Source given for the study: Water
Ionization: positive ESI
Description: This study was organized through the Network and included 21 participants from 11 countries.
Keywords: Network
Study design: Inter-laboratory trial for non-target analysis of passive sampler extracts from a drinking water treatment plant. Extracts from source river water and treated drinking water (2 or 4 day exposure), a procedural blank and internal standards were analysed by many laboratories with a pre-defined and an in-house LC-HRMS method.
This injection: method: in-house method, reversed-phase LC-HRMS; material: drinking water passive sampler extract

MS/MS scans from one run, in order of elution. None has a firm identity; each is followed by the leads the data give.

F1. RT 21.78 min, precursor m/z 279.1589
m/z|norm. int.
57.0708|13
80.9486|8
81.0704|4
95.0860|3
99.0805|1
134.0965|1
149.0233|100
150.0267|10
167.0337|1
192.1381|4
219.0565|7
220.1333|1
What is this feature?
Tentatively Dibutyl phthalate, CCCCOC(=O)c1ccccc1C(=O)OCCCC or a related isomer (C16H22O4, [M+H]+). Likely class: Benzene and substituted derivatives. A better scan would help confirm this. (p = 0.62).
Fragment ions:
- m/z 57.0708 C4H9+
- m/z 149.0233 C8H5O3+
Chance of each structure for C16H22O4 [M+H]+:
- Dibutyl phthalate, CCCCOC(=O)c1ccccc1C(=O)OCCCC, p=62%
- Diisobutyl phthalate, CC(C)COC(=O)c1ccccc1C(=O)OCC(C)C, p=6%
- not listed, p=32%

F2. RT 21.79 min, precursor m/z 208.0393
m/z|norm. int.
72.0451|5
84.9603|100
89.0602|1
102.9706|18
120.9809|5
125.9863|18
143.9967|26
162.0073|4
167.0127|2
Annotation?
Likely calcium adduct ion: CaC7H10N3O2+. (p = 0.80)

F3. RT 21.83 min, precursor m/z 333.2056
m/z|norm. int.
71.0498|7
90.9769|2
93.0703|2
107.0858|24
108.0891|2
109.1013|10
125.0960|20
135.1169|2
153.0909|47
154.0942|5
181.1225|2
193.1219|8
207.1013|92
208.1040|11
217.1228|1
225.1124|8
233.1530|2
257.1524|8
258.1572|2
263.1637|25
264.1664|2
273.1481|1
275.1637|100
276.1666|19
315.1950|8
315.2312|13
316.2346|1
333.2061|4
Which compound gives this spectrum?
Tentatively Cannabichromanon, CCCCCc1cc(O)c2c(c1)OC(C)(C)C(CCC(C)=O)C2=O or a related isomer (C20H28O4, [M+H]+). Likely class: Benzopyrans. (p = 0.52).
Fragment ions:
- m/z 71.0498 C4H7O+
- m/z 107.0858 C8H11+
- m/z 109.1013 C8H13+
- m/z 125.0960 C8H13O+
- m/z 153.0909 C9H13O2+
- m/z 193.1219 C12H17O2+
- m/z 207.1013 C12H15O3+
- m/z 225.1124 C12H17O4+
- m/z 263.1637 C16H23O3+ (C4H6O lost)
- m/z 275.1637 C17H23O3+ (C3H6O lost)
- m/z 315.1950 C20H27O3+ (H2O lost)
- m/z 333.2061 precursor
Chance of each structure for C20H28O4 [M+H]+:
- Cannabichromanon, CCCCCc1cc(O)c2c(c1)OC(C)(C)C(CCC(C)=O)C2=O, p=47%
- not listed, p=53%

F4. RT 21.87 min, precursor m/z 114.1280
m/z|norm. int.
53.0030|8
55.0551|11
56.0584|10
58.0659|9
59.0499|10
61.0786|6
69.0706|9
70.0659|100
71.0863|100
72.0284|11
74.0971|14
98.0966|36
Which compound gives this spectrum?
Best ion formula, uncertain: C7H16N+. (p = 0.67).
Fragment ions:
- m/z 55.0551 C4H7+ (C3H9N lost)
- m/z 58.0659 C3H8N+ (C4H8 lost)
- m/z 69.0706 C5H9+ (C2H7N lost)
- m/z 70.0659 C4H8N+ (C3H8 lost)
- m/z 71.0863 C5H11+ (C2H5N lost)
- m/z 74.0971 C4H12N+ (C3H4 lost)
- m/z 98.0966 C6H12N+ (CH4 lost)

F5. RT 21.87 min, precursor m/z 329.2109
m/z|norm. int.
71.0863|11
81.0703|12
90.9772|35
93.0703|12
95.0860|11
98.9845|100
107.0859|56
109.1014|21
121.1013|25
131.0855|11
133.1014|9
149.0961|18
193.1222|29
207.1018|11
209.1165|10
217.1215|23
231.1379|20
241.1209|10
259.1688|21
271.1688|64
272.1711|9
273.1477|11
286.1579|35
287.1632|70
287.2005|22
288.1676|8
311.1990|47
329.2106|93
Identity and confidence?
Ion C21H29O3+, likely [M+H]+ of C21H28O3; structure open. Likely class: Benzopyrans. (p = 0.83).
Fragment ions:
- m/z 71.0863 C5H11+
- m/z 81.0703 C6H9+
- m/z 93.0703 C7H9+
- m/z 95.0860 C7H11+
- m/z 107.0859 C8H11+
- m/z 109.1014 C8H13+
- m/z 121.1013 C9H13+
- m/z 131.0855 C10H11+
- m/z 133.1014 C10H13+
- m/z 149.0961 C10H13O+
- m/z 193.1222 C12H17O2+
- m/z 207.1018 C12H15O3+
- m/z 209.1165 C12H17O3+
- m/z 217.1215 C14H17O2+
- m/z 231.1379 C15H19O2+ (C6H10O lost)
- m/z 259.1688 C17H23O2+ (C4H6O lost)
- m/z 271.1688 C18H23O2+ (C3H6O lost)
- m/z 273.1477 C17H21O3+ (C4H8 lost)
- m/z 287.1632 C18H23O3+ (C3H6 lost)
- m/z 287.2005 C19H27O2+ (C2H2O lost)
- m/z 329.2106 precursor
Chance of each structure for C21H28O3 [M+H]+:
- CCCCCc1cc(O)c2c(c1)OC(C)(C)C1=C2C(=O)C(C)CC1, p=8%
- CCCCCc1cc(O)c2c(c1)OC(C)(C)C1=C2CC(C)CC1=O, p=8%
- not listed, p=84%

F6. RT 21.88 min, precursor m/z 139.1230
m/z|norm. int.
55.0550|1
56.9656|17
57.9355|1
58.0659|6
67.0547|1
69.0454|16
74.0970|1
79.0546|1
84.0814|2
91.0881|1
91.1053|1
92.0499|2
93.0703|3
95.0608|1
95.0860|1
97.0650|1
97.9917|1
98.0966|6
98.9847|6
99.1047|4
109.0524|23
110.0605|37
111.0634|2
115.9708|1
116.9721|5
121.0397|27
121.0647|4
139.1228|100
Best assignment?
Small ions: 98.0966 C6H12N+, 93.0703 C7H9+.

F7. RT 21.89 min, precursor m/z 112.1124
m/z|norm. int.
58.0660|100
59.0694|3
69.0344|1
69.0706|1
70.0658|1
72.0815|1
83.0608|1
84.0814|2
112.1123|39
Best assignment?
Best ion formula, uncertain: C7H14N+. This spectrum alone may not be enough to confirm it. (p = 0.59).
Fragment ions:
- m/z 58.0660 C3H8N+ (C4H6 lost)
- m/z 112.1123 precursor
Chance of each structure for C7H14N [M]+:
- 1,1-dimethyl-3,6-dihydro-2H-pyridin-1-ium, C[N+]1(C)CC=CCC1, p=22%
- not listed, p=78%

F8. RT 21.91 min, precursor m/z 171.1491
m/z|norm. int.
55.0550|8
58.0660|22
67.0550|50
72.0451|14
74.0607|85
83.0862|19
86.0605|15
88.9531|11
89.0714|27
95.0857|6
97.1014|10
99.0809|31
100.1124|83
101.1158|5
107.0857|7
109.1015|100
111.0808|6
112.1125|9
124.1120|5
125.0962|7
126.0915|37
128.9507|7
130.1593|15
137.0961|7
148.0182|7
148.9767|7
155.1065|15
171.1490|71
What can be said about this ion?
Ion C9H19N2O+, likely [M+H]+ of C9H18N2O; structure open. (p = 0.85).
Fragment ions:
- m/z 55.0550 C4H7+
- m/z 58.0660 C3H8N+
- m/z 67.0550 C5H7+
- m/z 72.0451 C3H6NO+ (C6H13N lost)
- m/z 74.0607 C3H8NO+ (C6H11N lost)
- m/z 83.0862 C6H11+ (C3H8N2O lost)
- m/z 86.0605 C4H8NO+ (C5H11N lost)
- m/z 89.0714 C3H9N2O+ (C6H10 lost)
- m/z 95.0857 C7H11+ (C2H8N2O lost)
- m/z 97.1014 C7H13+ (C2H6N2O lost)
- m/z 99.0809 C6H11O+ (C3H8N2 lost)
- m/z 100.1124 C6H14N+ (C3H5NO lost)
- m/z 107.0857 C8H11+ (CH8N2O lost)
- m/z 109.1015 C8H13+ (CH6N2O lost)
- m/z 111.0808 C7H11O+ (C2H8N2 lost)
- m/z 112.1125 C7H14N+ (C2H5NO lost)
- m/z 124.1120 C8H14N+ (CH5NO lost)
- m/z 125.0962 C8H13O+ (CH6N2 lost)
- m/z 126.0915 C7H12NO+ (C2H7N lost)
- m/z 171.1490 precursor

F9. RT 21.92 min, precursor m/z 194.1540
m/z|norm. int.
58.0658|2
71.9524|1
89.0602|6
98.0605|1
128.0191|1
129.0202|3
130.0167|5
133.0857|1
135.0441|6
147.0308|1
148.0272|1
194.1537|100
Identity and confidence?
Best ion formula, uncertain: C12H20NO+. This spectrum alone may not be enough to confirm it.

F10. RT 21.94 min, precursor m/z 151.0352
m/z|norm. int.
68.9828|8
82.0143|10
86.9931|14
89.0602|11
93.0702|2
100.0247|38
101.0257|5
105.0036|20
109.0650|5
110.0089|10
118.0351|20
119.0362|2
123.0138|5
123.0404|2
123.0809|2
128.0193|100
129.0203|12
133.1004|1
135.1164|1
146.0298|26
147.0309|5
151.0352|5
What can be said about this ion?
Likely magnesium adduct ion: MgC5H7N2O2+. (p = 0.79)

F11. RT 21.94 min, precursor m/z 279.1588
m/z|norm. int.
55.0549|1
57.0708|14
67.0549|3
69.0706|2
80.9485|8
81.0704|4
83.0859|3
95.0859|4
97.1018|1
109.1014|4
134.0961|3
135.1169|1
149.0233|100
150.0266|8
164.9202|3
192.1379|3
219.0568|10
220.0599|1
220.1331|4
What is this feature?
Ion C16H23O4+, likely [M+H]+ of C16H22O4; structure open. (p = 0.97).
Fragment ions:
- m/z 57.0708 C4H9+
- m/z 81.0704 C6H9+
- m/z 95.0859 C7H11+
- m/z 149.0233 C8H5O3+
Chance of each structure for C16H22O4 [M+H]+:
- Dibutyl phthalate, CCCCOC(=O)c1ccccc1C(=O)OCCCC, p=30%
- Diisobutyl phthalate, CC(C)COC(=O)c1ccccc1C(=O)OCC(C)C, p=8%
- not listed, p=62%

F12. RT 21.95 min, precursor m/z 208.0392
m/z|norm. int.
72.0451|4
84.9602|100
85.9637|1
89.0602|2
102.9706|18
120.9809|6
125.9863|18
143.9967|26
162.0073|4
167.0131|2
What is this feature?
Likely calcium adduct ion: CaC7H10N3O2+. (p = 0.80)

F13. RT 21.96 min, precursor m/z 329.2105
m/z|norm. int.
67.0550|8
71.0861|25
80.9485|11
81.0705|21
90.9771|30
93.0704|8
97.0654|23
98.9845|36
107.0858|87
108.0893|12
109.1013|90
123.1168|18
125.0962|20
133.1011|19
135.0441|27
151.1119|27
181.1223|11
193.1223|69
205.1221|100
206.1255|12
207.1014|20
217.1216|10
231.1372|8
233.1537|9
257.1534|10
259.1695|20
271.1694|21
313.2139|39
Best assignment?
Ion C21H29O3+, likely [M+H]+ of C21H28O3; structure open. (p = 0.75).
Fragment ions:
- m/z 67.0550 C5H7+
- m/z 71.0861 C5H11+
- m/z 81.0705 C6H9+
- m/z 93.0704 C7H9+
- m/z 97.0654 C6H9O+
- m/z 107.0858 C8H11+
- m/z 109.1013 C8H13+
- m/z 123.1168 C9H15+
- m/z 125.0962 C8H13O+
- m/z 133.1011 C10H13+
- m/z 135.0441 C8H7O2+
- m/z 151.1119 C10H15O+
- m/z 181.1223 C11H17O2+
- m/z 193.1223 C12H17O2+
- m/z 205.1221 C13H17O2+
- m/z 207.1014 C12H15O3+
- m/z 217.1216 C14H17O2+
- m/z 231.1372 C15H19O2+ (C6H10O lost)
- m/z 233.1537 C15H21O2+ (C6H8O lost)
- m/z 257.1534 C17H21O2+ (C4H8O lost)
- m/z 259.1695 C17H23O2+ (C4H6O lost)
- m/z 271.1694 C18H23O2+ (C3H6O lost)

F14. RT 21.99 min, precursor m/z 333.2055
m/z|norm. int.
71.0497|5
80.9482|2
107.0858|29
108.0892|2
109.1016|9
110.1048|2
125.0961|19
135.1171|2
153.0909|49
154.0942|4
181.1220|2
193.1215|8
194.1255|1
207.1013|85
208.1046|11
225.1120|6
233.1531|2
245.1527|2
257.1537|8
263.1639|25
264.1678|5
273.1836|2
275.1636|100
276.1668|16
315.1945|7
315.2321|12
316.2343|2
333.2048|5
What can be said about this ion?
Tentatively Cannabichromanon, CCCCCc1cc(O)c2c(c1)OC(C)(C)C(CCC(C)=O)C2=O or a related isomer (C20H28O4, [M+H]+). Likely class: Benzopyrans. (p = 0.52).
Fragment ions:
- m/z 71.0497 C4H7O+
- m/z 107.0858 C8H11+
- m/z 109.1016 C8H13+
- m/z 125.0961 C8H13O+
- m/z 153.0909 C9H13O2+
- m/z 193.1215 C12H17O2+
- m/z 207.1013 C12H15O3+
- m/z 225.1120 C12H17O4+
- m/z 257.1537 C17H21O2+ (C3H8O2 lost)
- m/z 263.1639 C16H23O3+ (C4H6O lost)
- m/z 275.1636 C17H23O3+ (C3H6O lost)
- m/z 315.1945 C20H27O3+ (H2O lost)
- m/z 333.2048 precursor
Chance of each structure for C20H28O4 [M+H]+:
- Cannabichromanon, CCCCCc1cc(O)c2c(c1)OC(C)(C)C(CCC(C)=O)C2=O, p=47%
- not listed, p=53%

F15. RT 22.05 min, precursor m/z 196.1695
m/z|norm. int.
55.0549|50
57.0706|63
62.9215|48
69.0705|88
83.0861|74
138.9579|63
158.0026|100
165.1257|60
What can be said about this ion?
Composition C12H22NO+; not identified further. A better scan would help confirm this. (p = 0.98).
Fragment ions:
- m/z 55.0549 C4H7+
- m/z 57.0706 C4H9+
- m/z 69.0705 C5H9+
- m/z 83.0861 C6H11+
